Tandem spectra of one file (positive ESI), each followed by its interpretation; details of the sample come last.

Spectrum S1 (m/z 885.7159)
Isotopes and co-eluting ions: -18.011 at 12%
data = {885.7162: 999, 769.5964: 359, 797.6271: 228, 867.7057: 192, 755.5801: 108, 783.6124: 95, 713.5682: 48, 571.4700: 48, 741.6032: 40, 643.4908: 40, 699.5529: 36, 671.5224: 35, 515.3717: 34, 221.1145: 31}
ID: Ion formula probably C53H98NaO8+. RT 617 s. CE 35.
Peak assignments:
  m/z 221.1145 C11H18NaO3+
  m/z 515.3717 C30H52NaO5+
  m/z 643.4908 C38H68NaO6+
  m/z 671.5224 C40H72NaO6+
  m/z 699.5529 C42H76NaO6+
  m/z 713.5682 C43H78NaO6+
  m/z 741.6032 C45H82NaO6+
  m/z 755.5801 C45H80NaO7+
  m/z 769.5964 C46H82NaO7+
  m/z 783.6124 C47H84NaO7+
  m/z 797.6271 C48H86NaO7+
  m/z 867.7057 C53H96NaO7+
  m/z 885.7162 C53H98NaO8+ precursor

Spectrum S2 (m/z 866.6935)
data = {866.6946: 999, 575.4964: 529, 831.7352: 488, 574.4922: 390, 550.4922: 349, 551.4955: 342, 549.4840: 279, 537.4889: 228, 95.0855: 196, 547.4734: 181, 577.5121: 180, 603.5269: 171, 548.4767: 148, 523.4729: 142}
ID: Fragments with one fitting formula: 95.0855 C7H11+. The spectrum may be mixed. RT 618 s. CE 35.

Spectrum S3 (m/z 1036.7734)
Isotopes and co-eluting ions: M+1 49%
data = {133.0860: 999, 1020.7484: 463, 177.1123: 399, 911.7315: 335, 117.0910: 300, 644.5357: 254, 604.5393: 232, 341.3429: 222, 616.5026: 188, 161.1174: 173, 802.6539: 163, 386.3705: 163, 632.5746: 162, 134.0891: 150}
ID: Ion formula probably C52H110NO18+. A better scan would help confirm this. RT 618 s. CE 35.

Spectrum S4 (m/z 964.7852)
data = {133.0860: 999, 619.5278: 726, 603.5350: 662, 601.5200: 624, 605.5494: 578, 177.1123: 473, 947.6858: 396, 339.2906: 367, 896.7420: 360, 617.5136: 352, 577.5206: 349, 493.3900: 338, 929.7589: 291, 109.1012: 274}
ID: Fragments with one fitting formula: 109.1012 C8H13+. The spectrum may be mixed. RT 619 s. CE 35.

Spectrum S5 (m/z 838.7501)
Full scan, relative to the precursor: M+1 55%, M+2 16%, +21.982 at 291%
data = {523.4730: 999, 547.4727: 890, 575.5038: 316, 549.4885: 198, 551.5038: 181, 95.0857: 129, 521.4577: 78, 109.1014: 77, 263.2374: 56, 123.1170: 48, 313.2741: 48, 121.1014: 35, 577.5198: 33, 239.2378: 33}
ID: Ion formula probably C51H100NO7+. RT 619 s. CE 35.
Peak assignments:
  m/z 95.0857 C7H11+
  m/z 109.1014 C8H13+
  m/z 123.1170 C9H15+
  m/z 263.2374 C18H31O+
  m/z 313.2741 C19H37O3+
  m/z 521.4577 C33H61O4+
  m/z 523.4730 C33H63O4+
  m/z 549.4885 C35H65O4+
  m/z 551.5038 C35H67O4+

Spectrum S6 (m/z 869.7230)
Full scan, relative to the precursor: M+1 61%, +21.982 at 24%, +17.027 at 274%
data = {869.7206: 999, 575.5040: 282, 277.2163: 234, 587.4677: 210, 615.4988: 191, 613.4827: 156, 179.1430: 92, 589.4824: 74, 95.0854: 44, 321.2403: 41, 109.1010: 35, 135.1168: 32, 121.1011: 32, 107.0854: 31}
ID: Ion formula probably C53H98NaO7+. RT 619 s. CE 35.
Peak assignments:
  m/z 95.0854 C7H11+
  m/z 107.0854 C8H11+
  m/z 109.1010 C8H13+
  m/z 179.1430 C12H19O+
  m/z 277.2163 C18H29O2+
  m/z 321.2403 C18H34NaO3+
  m/z 575.5040 C37H67O4+
  m/z 587.4677 C37H63O5+
  m/z 615.4988 C39H67O5+
  m/z 869.7206 C53H98NaO7+ precursor

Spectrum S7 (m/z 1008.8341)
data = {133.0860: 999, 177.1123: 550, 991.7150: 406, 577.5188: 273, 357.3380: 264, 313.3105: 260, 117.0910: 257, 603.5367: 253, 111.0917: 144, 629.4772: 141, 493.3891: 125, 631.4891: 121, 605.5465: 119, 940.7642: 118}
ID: Fragments with one fitting formula: 117.0910 C6H13O2+, 111.0917 C6H11N2+. RT 620 s. CE 35.

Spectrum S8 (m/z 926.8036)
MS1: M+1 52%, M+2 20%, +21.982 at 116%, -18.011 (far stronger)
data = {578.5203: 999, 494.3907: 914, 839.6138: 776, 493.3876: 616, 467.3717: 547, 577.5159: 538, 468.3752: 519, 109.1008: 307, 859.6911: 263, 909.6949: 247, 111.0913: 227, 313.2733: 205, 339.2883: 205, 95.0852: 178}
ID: Fragments with one fitting formula: 111.0913 C6H11N2+, 109.1008 C8H13+, 95.0852 C7H11+. RT 620 s. CE 35.

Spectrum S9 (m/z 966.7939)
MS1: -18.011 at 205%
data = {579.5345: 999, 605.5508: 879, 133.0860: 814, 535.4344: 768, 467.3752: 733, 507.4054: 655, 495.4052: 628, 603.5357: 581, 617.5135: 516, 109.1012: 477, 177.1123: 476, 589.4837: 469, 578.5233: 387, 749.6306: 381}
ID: Fragments with one fitting formula: 109.1012 C8H13+. RT 620 s. CE 35.

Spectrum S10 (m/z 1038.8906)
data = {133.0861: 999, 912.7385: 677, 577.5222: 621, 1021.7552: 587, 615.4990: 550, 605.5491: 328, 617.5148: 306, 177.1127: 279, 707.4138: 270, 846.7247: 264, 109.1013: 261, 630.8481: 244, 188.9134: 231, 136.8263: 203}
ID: Fragments with one fitting formula: 109.1013 C8H13+. The spectrum may be mixed. RT 620 s. CE 35.

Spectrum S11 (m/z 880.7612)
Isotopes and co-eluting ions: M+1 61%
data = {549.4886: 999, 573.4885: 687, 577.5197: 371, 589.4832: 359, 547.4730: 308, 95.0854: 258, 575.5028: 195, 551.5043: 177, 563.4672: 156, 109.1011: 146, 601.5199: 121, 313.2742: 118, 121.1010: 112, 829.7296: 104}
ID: C53H102NO8+; most likely C53H98O8 as [M+NH4]+. No structure assigned. RT 620 s. CE 35.
Peak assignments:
  m/z 95.0854 C7H11+
  m/z 109.1011 C8H13+
  m/z 313.2742 C19H37O3+
  m/z 547.4730 C35H63O4+
  m/z 549.4886 C35H65O4+
  m/z 551.5043 C35H67O4+
  m/z 563.4672 C35H63O5+
  m/z 575.5028 C37H67O4+
  m/z 577.5197 C37H69O4+

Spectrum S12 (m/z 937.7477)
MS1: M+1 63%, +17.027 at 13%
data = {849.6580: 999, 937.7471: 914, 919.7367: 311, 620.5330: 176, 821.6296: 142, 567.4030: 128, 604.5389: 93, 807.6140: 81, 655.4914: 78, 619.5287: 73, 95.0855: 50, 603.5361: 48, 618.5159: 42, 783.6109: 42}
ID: Ion formula probably C57H102NaO8+. RT 622 s. CE 35.
Peak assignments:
  m/z 95.0855 C7H11+
  m/z 567.4030 C34H56NaO5+
  m/z 603.5361 C39H71O4+
  m/z 807.6140 C49H84NaO7+
  m/z 821.6296 C50H86NaO7+
  m/z 849.6580 C52H90NaO7+
  m/z 919.7367 C57H100NaO7+
  m/z 937.7471 C57H102NaO8+ precursor

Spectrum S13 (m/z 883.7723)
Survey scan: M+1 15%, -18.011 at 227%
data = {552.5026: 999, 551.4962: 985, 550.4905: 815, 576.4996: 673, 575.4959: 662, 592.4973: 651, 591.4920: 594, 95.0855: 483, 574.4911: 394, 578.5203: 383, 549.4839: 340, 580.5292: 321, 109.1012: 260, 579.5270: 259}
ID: Ion formula probably C52H103N2O8+. Another ion of the same compound would help confirm this. RT 622 s. CE 35.

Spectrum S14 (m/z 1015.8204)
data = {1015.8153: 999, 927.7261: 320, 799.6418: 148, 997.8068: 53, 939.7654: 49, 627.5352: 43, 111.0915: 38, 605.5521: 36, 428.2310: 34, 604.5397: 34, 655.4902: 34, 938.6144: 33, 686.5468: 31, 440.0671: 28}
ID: Precursor loses H2O to 997.8068. Fragments with one fitting formula: 111.0915 C6H11N2+. RT 623 s. CE 35.

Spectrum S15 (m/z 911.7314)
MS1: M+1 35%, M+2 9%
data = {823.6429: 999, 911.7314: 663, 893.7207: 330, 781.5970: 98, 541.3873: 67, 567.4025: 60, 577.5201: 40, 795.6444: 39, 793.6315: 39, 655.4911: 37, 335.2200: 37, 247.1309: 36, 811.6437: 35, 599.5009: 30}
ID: Ion formula probably C55H100NaO8+. RT 623 s. CE 35.
Peak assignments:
  m/z 541.3873 C32H54NaO5+
  m/z 567.4025 C34H56NaO5+
  m/z 781.5970 C47H82NaO7+
  m/z 823.6429 C50H88NaO7+
  m/z 893.7207 C55H98NaO7+
  m/z 911.7314 C55H100NaO8+ precursor

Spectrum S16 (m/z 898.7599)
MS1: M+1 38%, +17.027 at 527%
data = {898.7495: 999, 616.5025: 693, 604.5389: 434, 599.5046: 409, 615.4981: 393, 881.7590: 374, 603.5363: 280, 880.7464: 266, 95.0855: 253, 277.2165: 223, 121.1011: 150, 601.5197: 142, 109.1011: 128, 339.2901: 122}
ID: Precursor loses H2O to 880.7464. Fragments with one fitting formula: 109.1011 C8H13+, 95.0855 C7H11+. RT 624 s. CE 35.

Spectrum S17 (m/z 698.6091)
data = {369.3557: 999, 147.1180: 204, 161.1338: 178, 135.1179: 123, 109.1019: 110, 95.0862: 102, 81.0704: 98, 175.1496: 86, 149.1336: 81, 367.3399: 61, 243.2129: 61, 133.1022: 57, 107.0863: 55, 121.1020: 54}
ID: Ion formula probably C45H80NO4+. The call may need more than this one scan. Much of the strong signal is not assigned to this ion. RT 624 s. CE 35.

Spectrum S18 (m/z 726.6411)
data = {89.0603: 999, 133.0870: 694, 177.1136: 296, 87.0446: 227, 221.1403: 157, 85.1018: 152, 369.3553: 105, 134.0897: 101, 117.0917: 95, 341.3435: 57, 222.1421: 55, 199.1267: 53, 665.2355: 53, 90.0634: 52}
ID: Fragments with one fitting formula: 89.0603 C4H9O2+, 87.0446 C4H7O2+, 85.1018 C6H13+. The spectrum may be mixed. RT 624 s. CE 35.

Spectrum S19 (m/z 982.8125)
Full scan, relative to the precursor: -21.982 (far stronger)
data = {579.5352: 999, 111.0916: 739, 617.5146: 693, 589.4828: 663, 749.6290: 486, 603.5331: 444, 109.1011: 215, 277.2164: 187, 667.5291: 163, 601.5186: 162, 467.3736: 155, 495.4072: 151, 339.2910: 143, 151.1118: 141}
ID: Fragments with one fitting formula: 151.1118 C10H15O+, 111.0916 C6H11N2+, 109.1011 C8H13+. RT 625 s. CE 35.

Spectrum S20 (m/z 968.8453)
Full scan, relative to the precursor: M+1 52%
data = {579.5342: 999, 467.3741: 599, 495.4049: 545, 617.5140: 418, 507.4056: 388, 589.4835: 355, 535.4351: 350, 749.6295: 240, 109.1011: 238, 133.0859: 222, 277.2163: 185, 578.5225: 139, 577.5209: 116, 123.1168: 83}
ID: Fragments with one fitting formula: 123.1168 C9H15+, 109.1011 C8H13+. RT 625 s. CE 35.

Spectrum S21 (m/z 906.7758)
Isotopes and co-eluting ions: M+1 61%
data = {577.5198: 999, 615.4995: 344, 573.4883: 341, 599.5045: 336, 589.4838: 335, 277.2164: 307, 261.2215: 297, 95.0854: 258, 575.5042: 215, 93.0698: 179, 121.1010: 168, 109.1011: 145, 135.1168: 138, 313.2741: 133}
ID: Ion formula probably C55H104NO8+. RT 626 s. CE 35.
Peak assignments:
  m/z 93.0698 C7H9+
  m/z 95.0854 C7H11+
  m/z 109.1011 C8H13+
  m/z 261.2215 C18H29O+
  m/z 277.2164 C18H29O2+
  m/z 313.2741 C19H37O3+
  m/z 573.4883 C37H65O4+
  m/z 575.5042 C37H67O4+
  m/z 577.5198 C37H69O4+
  m/z 589.4838 C37H65O5+

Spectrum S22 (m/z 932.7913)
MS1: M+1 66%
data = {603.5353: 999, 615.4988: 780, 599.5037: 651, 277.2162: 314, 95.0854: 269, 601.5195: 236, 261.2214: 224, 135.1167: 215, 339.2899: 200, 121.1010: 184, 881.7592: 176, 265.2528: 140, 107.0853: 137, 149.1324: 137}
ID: C57H106NO8+; most likely C57H102O8 as [M+NH4]+. No structure assigned. RT 626 s. CE 35.
Peak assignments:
  m/z 95.0854 C7H11+
  m/z 107.0853 C8H11+
  m/z 149.1324 C11H17+
  m/z 261.2214 C18H29O+
  m/z 265.2528 C18H33O+
  m/z 277.2162 C18H29O2+
  m/z 339.2899 C21H39O3+
  m/z 599.5037 C39H67O4+
  m/z 601.5195 C39H69O4+
  m/z 603.5353 C39H71O4+
  m/z 615.4988 C39H67O5+

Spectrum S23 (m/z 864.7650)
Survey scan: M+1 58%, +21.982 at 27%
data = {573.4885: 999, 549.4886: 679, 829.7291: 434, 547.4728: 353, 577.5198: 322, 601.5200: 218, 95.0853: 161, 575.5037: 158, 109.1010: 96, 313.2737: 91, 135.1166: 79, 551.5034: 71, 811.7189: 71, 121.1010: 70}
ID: The ion is C53H102NO7+. Class: Glycerolipids. RT 626 s. CE 35.
Peak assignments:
  m/z 95.0853 C7H11+
  m/z 109.1010 C8H13+
  m/z 313.2737 C19H37O3+
  m/z 547.4728 C35H63O4+
  m/z 549.4886 C35H65O4+
  m/z 551.5034 C35H67O4+
  m/z 575.5037 C37H67O4+
  m/z 577.5198 C37H69O4+
  m/z 811.7189 C53H95O5+
  m/z 829.7291 C53H97O6+

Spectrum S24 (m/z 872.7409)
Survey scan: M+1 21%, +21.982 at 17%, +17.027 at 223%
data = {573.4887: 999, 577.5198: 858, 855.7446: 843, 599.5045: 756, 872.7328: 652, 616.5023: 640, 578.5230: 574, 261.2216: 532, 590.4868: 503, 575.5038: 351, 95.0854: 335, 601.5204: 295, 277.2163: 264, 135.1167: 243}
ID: Ion formula probably C55H99O7+. RT 627 s. CE 35.

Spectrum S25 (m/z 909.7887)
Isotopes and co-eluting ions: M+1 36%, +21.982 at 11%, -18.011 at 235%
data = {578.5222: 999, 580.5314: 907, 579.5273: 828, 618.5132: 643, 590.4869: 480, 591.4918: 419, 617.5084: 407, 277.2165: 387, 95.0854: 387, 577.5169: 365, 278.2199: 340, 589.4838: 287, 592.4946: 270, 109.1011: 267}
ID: Ion formula probably C54H105N2O8+. Another ion of the same compound would help confirm this. RT 628 s. CE 35.
Peak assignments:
  m/z 95.0854 C7H11+
  m/z 109.1011 C8H13+
  m/z 277.2165 C18H29O2+
  m/z 580.5314 C36H70NO4+
  m/z 591.4918 C32H67N2O7+
  m/z 592.4946 C36H66NO5+
  m/z 617.5084 C34H69N2O7+

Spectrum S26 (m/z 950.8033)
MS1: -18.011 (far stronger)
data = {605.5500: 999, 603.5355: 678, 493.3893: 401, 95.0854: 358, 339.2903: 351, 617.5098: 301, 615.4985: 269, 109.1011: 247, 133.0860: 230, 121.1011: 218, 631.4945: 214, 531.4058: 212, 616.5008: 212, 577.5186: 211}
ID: Fragments with one fitting formula: 109.1011 C8H13+, 95.0854 C7H11+. RT 628 s. CE 35.

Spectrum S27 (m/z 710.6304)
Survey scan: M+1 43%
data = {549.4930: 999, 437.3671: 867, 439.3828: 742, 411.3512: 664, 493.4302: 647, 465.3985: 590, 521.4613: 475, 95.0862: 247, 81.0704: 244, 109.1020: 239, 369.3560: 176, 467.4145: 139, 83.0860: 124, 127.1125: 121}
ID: The ion is C43H84NO6+. A better scan would help confirm this. RT 629 s. CE 35.

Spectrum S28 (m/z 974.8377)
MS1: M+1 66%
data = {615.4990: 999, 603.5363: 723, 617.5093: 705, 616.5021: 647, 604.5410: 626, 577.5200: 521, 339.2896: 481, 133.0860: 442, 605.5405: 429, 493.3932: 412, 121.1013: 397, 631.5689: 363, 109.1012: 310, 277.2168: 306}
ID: Ion formula probably C60H112NO8+. RT 630 s. CE 35.
Peak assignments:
  m/z 109.1012 C8H13+
  m/z 277.2168 C18H29O2+
  m/z 339.2896 C21H39O3+
  m/z 493.3932 C33H51NO2+•
  m/z 577.5200 C37H69O4+
  m/z 603.5363 C39H71O4+
  m/z 604.5410 C39H72O4+•
  m/z 615.4990 C39H67O5+

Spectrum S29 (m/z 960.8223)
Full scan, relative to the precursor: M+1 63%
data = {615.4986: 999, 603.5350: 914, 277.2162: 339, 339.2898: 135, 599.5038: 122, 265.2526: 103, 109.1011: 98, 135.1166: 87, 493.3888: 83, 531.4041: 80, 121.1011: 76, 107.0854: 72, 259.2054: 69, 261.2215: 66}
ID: Ion formula probably C59H110NO8+. RT 630 s. CE 35.
Peak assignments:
  m/z 107.0854 C8H11+
  m/z 109.1011 C8H13+
  m/z 259.2054 C18H27O+
  m/z 261.2215 C18H29O+
  m/z 265.2526 C18H33O+
  m/z 277.2162 C18H29O2+
  m/z 339.2898 C21H39O3+
  m/z 493.3888 C30H53O5+
  m/z 531.4041 C33H55O5+
  m/z 599.5038 C39H67O4+
  m/z 603.5350 C39H71O4+
  m/z 615.4986 C39H67O5+

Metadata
Species: Homo sapiens
Instrument: Obitrap ID-X Tribrid
Time: 2-10 days (fresh, pre-placement)
Method: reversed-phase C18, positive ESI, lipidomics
Material: tibial bone
Decomposition stage: Fresh
Clinical group: deceased body donor
Project: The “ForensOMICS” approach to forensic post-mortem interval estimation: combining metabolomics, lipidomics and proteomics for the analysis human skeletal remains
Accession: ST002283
